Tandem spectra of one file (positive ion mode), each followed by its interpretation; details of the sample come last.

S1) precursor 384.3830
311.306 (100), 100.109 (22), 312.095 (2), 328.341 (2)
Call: Ion formula C24H50NO2+; adduct and structure open. Observed at 16.8 min.

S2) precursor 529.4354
529.436 (100, precursor), 369.352 (20, C27H45+), 143.082 (15, C6H11N2O2+), 101.071 (14, C4H9N2O+), 99.055 (12, C4H7N2O+), 100.076 (7, C5H10NO+), 161.133 (5, C12H17+), 147.117 (5, C11H15+), 149.133 (3, C11H17+), 175.148 (3, C13H19+), 135.117 (3, C10H15+), 109.101 (2, C8H13+), 243.211 (2, C18H27+), 95.085 (2, C7H11+), 161.092 (2, C6H13N2O3+), 215.179 (1, C16H23+), 121.101 (1, C9H13+), 123.117 (1, C9H15+), 126.055 (1, C6H8NO2+), 257.226 (1, C19H29+), 259.242 (1, C19H31+), 203.179 (1, C15H23+)
Call: Tentative composition C33H57N2O3+. Confidence 0.80. Observed at 16.8 min.
Possible structures for C33H56N2O3 [M+H]+ (probability): CC(C)CCCC(C)C1CCC2C3CC=C4CC(OC(=O)C(C)NC(=O)C(C)N)CCC4(C)C3CCC12C 0.15; CC(C)CCCC(C)C1CCC2C3CC=C4CC(OC(=O)C(N)CC(C)C(N)=O)CCC4(C)C3CCC12C 0.13; C=C(C)C1CCC2(C(=O)NCCCN)CCC3(C)C(CCC4C5(C)CCC(O)C(C)(CO)C5CCC43C)C12 0.04; CC(C)CCCC(C)C1CCC2C3CC=C4CC(OC(=O)CCC(=O)NCCN)CCC4(C)C3CCC12C 0.04; none of these 0.64

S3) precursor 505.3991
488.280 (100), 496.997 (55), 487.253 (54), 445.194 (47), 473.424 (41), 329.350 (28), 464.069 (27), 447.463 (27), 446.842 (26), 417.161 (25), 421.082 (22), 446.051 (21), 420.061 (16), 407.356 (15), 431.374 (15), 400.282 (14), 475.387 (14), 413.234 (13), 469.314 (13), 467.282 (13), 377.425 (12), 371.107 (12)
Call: Tentative composition C30H53N2O4+. A better scan would help confirm this. Some main peaks are unassigned, so the spectrum may be mixed. Observed at 16.9 min.

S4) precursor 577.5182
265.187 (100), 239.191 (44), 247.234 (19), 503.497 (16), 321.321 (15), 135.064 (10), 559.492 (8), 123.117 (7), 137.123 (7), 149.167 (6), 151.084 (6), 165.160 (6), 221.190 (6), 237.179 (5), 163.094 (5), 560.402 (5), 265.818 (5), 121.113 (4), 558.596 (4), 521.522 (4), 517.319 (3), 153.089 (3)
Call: Ion formula C37H69O4+; adduct and structure open. A better scan would help confirm this. Observed at 16.9 min.

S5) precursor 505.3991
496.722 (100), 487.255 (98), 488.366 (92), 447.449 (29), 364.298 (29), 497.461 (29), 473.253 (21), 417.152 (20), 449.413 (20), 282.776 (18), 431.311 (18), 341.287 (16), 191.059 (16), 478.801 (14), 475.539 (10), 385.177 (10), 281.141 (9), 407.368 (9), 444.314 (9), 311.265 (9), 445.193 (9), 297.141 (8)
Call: Tentative composition C30H53N2O4+. A better scan would help confirm this. Observed at 17.1 min.

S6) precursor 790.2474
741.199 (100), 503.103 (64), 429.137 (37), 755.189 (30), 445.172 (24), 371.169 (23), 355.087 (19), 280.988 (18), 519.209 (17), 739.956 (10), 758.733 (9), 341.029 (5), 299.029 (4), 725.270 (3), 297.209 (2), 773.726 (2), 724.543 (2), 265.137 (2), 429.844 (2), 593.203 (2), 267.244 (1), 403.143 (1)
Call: Reads as siloxane background ion. A better scan would help confirm this. Confidence 0.93. Observed at 17.2 min.

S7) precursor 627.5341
341.305 (100, C21H41O3+), 95.085 (35, C7H11+), 627.535 (30, precursor), 119.085 (29, C9H11+), 91.054 (23, C7H7+), 109.101 (23, C8H13+), 105.070 (21, C8H9+), 203.180 (21, C15H23+), 133.101 (20, C10H13+), 93.070 (14, C7H9+), 123.117 (13, C9H15+), 147.117 (11, C11H15+), 97.101 (11, C7H13+), 121.101 (10, C9H13+), 131.086 (10, C10H11+), 395.315 (10, C24H43O4+), 107.085 (10, C8H11+), 117.070 (9, C9H9+), 145.101 (6, C11H13+), 157.101 (6, C12H13+), 171.117 (6, C13H15+), 161.133 (6, C12H17+)
Call: Tentative composition C41H71O4+. Observed at 17.3 min.

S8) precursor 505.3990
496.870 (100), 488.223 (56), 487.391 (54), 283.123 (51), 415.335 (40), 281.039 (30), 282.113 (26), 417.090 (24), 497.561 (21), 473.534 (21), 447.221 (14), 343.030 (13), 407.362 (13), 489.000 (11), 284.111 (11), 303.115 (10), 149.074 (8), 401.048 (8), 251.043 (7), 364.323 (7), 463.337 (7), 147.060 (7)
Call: Tentative composition C30H53N2O4+. A better scan would help confirm this. Some main peaks are unassigned, so the spectrum may be mixed. Observed at 17.3 min.

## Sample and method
Instrument: LTQ Velos ETD
Sample: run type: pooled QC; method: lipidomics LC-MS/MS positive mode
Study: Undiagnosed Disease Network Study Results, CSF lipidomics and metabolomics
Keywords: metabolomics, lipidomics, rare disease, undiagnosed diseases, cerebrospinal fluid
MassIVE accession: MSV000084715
